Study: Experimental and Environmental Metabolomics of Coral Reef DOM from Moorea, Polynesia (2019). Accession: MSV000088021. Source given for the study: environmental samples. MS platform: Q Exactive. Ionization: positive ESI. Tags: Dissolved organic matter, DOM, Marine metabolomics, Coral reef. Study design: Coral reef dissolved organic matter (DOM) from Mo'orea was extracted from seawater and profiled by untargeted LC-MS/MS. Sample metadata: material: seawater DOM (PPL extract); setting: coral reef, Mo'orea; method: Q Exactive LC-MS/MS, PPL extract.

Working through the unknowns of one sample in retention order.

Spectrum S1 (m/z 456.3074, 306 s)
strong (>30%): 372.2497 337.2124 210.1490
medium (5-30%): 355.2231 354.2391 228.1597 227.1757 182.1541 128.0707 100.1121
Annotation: Ion C23H42N3O6+, likely [M+H]+ of C23H41N3O6; structure open. (p = 0.84).
Annotated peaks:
  100.1121 = C6H14N+
  128.0707 = C6H10NO2+
  182.1541 = C11H20NO+
  210.1490 = C12H20NO2+
  227.1757 = C12H23N2O2+
  228.1597 = C12H22NO3+
  337.2124 = C18H29N2O4+
  354.2391 = C18H32N3O4+
  355.2231 = C18H31N2O5+
  372.2497 = C18H34N3O5+

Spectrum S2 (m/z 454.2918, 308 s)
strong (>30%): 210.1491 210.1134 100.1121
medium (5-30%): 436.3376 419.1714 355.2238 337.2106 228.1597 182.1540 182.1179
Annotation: Ion formula probably C23H40N3O6+. This ion alone may not settle the call. (p = 0.72).
Annotated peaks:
  100.1121 = C6H14N+
  182.1179 = C10H16NO2+
  182.1540 = C11H20NO+
  210.1134 = C11H16NO3+
  210.1491 = C12H20NO2+
  228.1597 = C12H22NO3+
  355.2238 = C18H31N2O5+

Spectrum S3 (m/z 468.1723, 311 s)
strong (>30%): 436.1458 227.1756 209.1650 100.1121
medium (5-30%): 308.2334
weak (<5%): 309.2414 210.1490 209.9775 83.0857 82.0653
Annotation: Losses from the precursor: CH4O to 436.1458. Fragments with one fitting formula: 100.1121 C6H14N+. Candidate ion formulas, none certain: C22H31ClN3O4S+ 0.24.

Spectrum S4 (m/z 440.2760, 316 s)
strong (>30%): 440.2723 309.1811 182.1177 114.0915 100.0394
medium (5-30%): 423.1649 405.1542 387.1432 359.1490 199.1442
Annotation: Ion formula probably C22H38N3O6+. This ion alone may not settle the call. (p = 0.71).
Annotated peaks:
  100.0394 = C4H6NO2+
  114.0915 = C6H12NO+
  182.1177 = C10H16NO2+
  199.1442 = C10H19N2O2+
  309.1811 = C16H25N2O4+
  440.2723 = precursor

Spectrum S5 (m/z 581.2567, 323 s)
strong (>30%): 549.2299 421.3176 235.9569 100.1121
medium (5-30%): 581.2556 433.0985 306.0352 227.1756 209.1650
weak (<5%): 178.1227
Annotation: Losses from the precursor: CH4O to 549.2299. Fragments with one fitting formula: 100.1121 C6H14N+. Candidate ion formulas, none certain: C27H42N4O6PS+ 0.19.

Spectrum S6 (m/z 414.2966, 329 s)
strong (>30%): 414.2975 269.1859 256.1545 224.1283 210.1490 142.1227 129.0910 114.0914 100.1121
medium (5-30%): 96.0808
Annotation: Ion C21H40N3O5+, likely [M+H]+ of C21H39N3O5; structure open. (p = 0.83).
Annotated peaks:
  96.0808 = C6H10N+
  100.1121 = C6H14N+
  114.0914 = C6H12NO+
  129.0910 = C7H13O2+
  142.1227 = C8H16NO+
  210.1490 = C12H20NO2+
  224.1283 = C12H18NO3+
  256.1545 = C13H22NO4+
  269.1859 = C14H25N2O3+
  414.2975 = precursor

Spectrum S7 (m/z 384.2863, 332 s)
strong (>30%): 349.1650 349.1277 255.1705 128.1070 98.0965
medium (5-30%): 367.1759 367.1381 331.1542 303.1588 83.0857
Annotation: Fragments with one fitting formula: 128.1070 C7H14NO+, 98.0965 C6H12N+, 83.0857 C6H11+.

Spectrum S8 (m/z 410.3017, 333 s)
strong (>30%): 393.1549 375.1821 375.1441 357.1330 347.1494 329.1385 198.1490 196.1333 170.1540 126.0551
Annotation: Ion formula probably C22H40N3O4+. This ion alone may not settle the call. Some main peaks are unassigned, so the spectrum may be mixed.

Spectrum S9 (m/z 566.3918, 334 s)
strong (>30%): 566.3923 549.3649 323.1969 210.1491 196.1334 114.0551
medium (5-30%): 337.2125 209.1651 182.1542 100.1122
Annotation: Ion C29H52N5O6+, likely [M+H]+ of C29H51N5O6; structure open. (p = 0.90).
Annotated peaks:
  100.1122 = C6H14N+
  114.0551 = C5H8NO2+
  182.1542 = C11H20NO+
  196.1334 = C11H18NO2+
  209.1651 = C12H21N2O+
  210.1491 = C12H20NO2+
  323.1969 = C17H27N2O4+
  337.2125 = C18H29N2O4+
  549.3649 = C29H49N4O6+
  566.3923 = precursor

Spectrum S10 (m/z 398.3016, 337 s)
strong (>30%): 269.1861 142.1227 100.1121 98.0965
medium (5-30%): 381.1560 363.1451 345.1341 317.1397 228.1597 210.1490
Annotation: Ion formula probably C21H40N3O4+. (p = 0.52).
Annotated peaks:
  98.0965 = C6H12N+
  100.1121 = C6H14N+
  142.1227 = C8H16NO+
  210.1490 = C12H20NO2+
  228.1597 = C12H22NO3+
  269.1861 = C14H25N2O3+

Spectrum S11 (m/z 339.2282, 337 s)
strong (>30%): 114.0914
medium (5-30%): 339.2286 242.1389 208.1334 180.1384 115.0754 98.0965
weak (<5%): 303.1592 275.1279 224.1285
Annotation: Ion formula probably C18H31N2O4+. (p = 0.82).
Annotated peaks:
  98.0965 = C6H12N+
  114.0914 = C6H12NO+
  115.0754 = C6H11O2+
  180.1384 = C11H18NO+
  208.1334 = C12H18NO2+
  224.1285 = C12H18NO3+
  242.1389 = C12H20NO4+
  339.2286 = precursor

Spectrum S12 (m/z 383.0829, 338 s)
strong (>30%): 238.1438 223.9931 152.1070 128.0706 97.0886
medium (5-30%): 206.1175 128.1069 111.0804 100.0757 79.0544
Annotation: Candidate ion formulas, none certain: C17H20ClN2O4S+ 0.57. If right, neutral C17H19ClN2O4S, [M+H]+. Assuming C17H20ClN2O4S+: fragments: 223.9931 C10H7ClNOS+, 206.1175 C12H16NO2+, 152.1070 C9H14NO+, 128.1069 C7H14NO+, 128.0706 C6H10NO2+, 111.0804 C7H11O+, 100.0757 C5H10NO+, 79.0544 C6H7+.

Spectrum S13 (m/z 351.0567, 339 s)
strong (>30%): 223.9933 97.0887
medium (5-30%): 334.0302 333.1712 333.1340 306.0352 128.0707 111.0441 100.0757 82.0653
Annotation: Losses from the precursor: NH3 to 334.0302, CH3NO to 306.0352. Candidate ion formulas, none certain: C16H16ClN2O3S+ 0.64; C13H11N4O8+ 0.23. If right, neutral C16H15ClN2O3S, [M+H]+. Assuming C16H16ClN2O3S+: main product ions: 334.0302 C16H13ClNO3S+, 306.0352 C15H13ClNO2S+, 223.9933 C10H7ClNOS+, 128.0707 C6H10NO2+, 111.0441 C6H7O2+, 100.0757 C5H10NO+, 82.0653 C5H8N+.

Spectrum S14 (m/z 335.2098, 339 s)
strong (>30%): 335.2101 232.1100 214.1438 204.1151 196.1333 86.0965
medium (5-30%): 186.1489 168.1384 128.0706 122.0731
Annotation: Reads as calcium adduct ion (CaC13H33N3O4+). (p = 0.56)

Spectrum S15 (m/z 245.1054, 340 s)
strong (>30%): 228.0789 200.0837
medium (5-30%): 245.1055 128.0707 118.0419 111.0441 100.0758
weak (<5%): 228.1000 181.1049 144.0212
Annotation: Losses from the precursor: NH3 to 228.0789, CH3NO to 200.0837. Fragments with one fitting formula: 128.0707 C6H10NO2+, 111.0441 C6H7O2+, 100.0758 C5H10NO+. Candidate ion formulas, none certain: C11H18ClN2O2+ 0.15.

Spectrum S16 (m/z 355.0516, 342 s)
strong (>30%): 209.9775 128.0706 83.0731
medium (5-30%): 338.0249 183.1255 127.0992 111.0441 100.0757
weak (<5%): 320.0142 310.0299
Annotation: Candidate ion formulas, none certain: C15H16ClN2O4S+ 0.68. If right, neutral C15H15ClN2O4S, [M+H]+. Assuming C15H16ClN2O4S+: fragments: 338.0249 C15H13ClNO4S+, 320.0142 C15H11ClNO3S+, 209.9775 C9H5ClNOS+, 128.0706 C6H10NO2+, 111.0441 C6H7O2+, 100.0757 C5H10NO+.

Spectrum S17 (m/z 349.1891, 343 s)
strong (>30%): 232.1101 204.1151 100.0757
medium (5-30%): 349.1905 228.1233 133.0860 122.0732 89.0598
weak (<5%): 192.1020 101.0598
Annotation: Fragments with one fitting formula: 133.0860 C6H13O3+, 100.0757 C5H10NO+, 89.0598 C4H9O2+.

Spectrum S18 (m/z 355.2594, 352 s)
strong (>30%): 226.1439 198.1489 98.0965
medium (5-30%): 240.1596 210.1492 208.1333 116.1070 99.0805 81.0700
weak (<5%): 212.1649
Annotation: Ion C19H35N2O4+, likely [M+H]+ of C19H34N2O4; structure open. (p = 0.84).
Annotated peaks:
  81.0700 = C6H9+
  98.0965 = C6H12N+
  99.0805 = C6H11O+
  116.1070 = C6H14NO+
  198.1489 = C11H20NO2+
  208.1333 = C12H18NO2+
  210.1492 = C12H20NO2+
  212.1649 = C12H22NO2+
  226.1439 = C12H20NO3+
  240.1596 = C13H22NO3+

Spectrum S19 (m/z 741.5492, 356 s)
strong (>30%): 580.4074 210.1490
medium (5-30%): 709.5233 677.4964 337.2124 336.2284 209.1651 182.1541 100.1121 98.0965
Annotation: Losses from the precursor: CH4O to 709.5233. Fragments with one fitting formula: 100.1121 C6H14N+, 98.0965 C6H12N+.

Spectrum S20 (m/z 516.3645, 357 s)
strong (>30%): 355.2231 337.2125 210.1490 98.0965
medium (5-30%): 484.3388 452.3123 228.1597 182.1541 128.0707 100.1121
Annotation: Ion formula probably C26H50N3O7+. (p = 0.53).
Annotated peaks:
  98.0965 = C6H12N+
  100.1121 = C6H14N+
  128.0707 = C6H10NO2+
  182.1541 = C11H20NO+
  210.1490 = C12H20NO2+
  228.1597 = C12H22NO3+
  355.2231 = C18H31N2O5+
  452.3123 = C24H42N3O5+
  484.3388 = C25H46N3O6+

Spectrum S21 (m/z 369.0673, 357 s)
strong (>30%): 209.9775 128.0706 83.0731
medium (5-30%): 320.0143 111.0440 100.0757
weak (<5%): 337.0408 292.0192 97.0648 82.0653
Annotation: Candidate ion formulas, none certain: C16H18ClN2O4S+ 0.56. If right, neutral C16H17ClN2O4S, [M+H]+. Assuming C16H18ClN2O4S+: fragments: 337.0408 C15H14ClN2O3S+, 320.0143 C15H11ClNO3S+, 209.9775 C9H5ClNOS+, 128.0706 C6H10NO2+, 111.0440 C6H7O2+, 100.0757 C5H10NO+, 82.0653 C5H8N+.

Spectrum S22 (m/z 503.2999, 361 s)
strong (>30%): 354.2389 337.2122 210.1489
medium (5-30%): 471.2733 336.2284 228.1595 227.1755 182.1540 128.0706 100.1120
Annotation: Losses from the precursor: CH4O to 471.2733. Fragments with one fitting formula: 128.0706 C6H10NO2+, 100.1120 C6H14N+.

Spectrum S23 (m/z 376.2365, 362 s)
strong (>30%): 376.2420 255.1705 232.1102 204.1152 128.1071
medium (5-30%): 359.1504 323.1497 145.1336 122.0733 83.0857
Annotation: Fragments with one fitting formula: 145.1336 C7H17N2O+, 128.1071 C7H14NO+, 83.0857 C6H11+. Candidate ion formulas, none certain: C18H35ClN3O3+ 0.11.

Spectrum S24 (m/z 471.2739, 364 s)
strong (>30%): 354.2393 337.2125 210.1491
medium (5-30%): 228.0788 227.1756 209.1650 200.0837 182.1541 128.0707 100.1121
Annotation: Fragments with one fitting formula: 128.0707 C6H10NO2+, 100.1121 C6H14N+.

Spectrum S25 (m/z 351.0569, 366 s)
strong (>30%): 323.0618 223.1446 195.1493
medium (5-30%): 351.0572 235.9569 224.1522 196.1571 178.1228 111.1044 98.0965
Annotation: Losses from the precursor: CO to 323.0618. Fragments with one fitting formula: 98.0965 C6H12N+.

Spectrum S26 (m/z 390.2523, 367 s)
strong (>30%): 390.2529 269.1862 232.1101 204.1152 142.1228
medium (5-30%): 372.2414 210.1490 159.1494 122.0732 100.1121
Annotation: Losses from the precursor: H2O to 372.2414. Fragments with one fitting formula: 159.1494 C8H19N2O+, 142.1228 C8H16NO+, 100.1121 C6H14N+. Candidate ion formulas, none certain: C19H37ClN3O3+ 0.10.

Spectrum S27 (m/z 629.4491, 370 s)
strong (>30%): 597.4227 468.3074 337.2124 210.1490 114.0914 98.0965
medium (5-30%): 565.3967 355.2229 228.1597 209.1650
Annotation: Ion C32H61N4O8+, likely [M+H]+ of C32H60N4O8; structure open. (p = 0.82).
Annotated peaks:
  98.0965 = C6H12N+
  114.0914 = C6H12NO+
  209.1650 = C12H21N2O+
  210.1490 = C12H20NO2+
  228.1597 = C12H22NO3+
  337.2124 = C18H29N2O4+
  355.2229 = C18H31N2O5+
  468.3074 = C24H42N3O6+
  565.3967 = C30H53N4O6+
  597.4227 = C31H57N4O7+

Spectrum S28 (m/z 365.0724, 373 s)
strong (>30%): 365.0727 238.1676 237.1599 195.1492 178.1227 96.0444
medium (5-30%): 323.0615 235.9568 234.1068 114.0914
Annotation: Losses from the precursor: C2H2O to 323.0615. Fragments with one fitting formula: 114.0914 C6H12NO+, 96.0444 C5H6NO+.

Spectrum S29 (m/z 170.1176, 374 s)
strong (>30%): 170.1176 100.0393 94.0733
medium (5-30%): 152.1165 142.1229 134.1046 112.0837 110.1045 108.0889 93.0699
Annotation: Ion C9H16NO2+, likely [M+H]+ of C9H15NO2; structure open. A better scan would help confirm this. (p = 0.80).
Annotated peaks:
  93.0699 = C7H9+
  100.0393 = C4H6NO2+
  142.1229 = C8H16NO+
  170.1176 = precursor

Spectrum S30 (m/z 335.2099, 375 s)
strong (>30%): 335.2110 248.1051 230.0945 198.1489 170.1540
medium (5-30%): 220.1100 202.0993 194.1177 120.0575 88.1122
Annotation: Fragments with one fitting formula: 170.1540 C10H20NO+, 88.1122 C5H14N+.

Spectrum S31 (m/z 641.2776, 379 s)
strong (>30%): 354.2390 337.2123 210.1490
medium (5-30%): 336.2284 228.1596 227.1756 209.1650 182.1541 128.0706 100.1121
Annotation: Fragments with one fitting formula: 128.0706 C6H10NO2+, 100.1121 C6H14N+.

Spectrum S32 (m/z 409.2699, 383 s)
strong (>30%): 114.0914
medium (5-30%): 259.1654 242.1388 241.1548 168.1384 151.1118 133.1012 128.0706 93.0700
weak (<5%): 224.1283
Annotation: Ion C22H37N2O5+, likely [M+H]+ of C22H36N2O5; structure open. (p = 0.89).
Annotated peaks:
  93.0700 = C7H9+
  114.0914 = C6H12NO+
  128.0706 = C6H10NO2+
  133.1012 = C10H13+
  151.1118 = C10H15O+
  168.1384 = C10H18NO+
  224.1283 = C12H18NO3+
  241.1548 = C12H21N2O3+
  242.1388 = C12H20NO4+
  259.1654 = C12H23N2O4+

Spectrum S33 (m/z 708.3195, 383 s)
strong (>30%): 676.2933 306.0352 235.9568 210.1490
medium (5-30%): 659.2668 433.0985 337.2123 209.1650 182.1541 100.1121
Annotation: Losses from the precursor: CH4O to 676.2933. Fragments with one fitting formula: 100.1121 C6H14N+.

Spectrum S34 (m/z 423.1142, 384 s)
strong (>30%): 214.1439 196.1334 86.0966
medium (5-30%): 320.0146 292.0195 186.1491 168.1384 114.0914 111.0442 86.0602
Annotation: Fragments with one fitting formula: 168.1384 C10H18NO+, 114.0914 C6H12NO+, 111.0442 C6H7O2+, 86.0966 C5H12N+, 86.0602 C4H8NO+. Possible markers: 86.0966 (leucine or isoleucine immonium). Candidate ion formulas, none certain: C20H24ClN2O4S+ 0.42.
